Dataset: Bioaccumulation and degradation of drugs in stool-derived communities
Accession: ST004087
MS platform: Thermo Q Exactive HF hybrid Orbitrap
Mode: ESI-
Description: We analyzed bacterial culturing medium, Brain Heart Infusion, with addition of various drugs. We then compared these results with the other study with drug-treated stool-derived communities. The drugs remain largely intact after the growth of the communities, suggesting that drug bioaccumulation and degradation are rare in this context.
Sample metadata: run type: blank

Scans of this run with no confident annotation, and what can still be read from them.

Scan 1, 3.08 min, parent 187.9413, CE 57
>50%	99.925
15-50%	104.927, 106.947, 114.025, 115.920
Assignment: Likely inorganic or metal-containing ion.

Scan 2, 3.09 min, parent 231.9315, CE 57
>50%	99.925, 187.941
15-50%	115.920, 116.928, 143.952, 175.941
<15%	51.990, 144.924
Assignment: Likely inorganic or metal-containing ion.

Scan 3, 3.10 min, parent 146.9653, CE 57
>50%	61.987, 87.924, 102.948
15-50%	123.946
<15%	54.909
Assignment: Likely inorganic or metal-containing ion. The spectrum may be mixed.
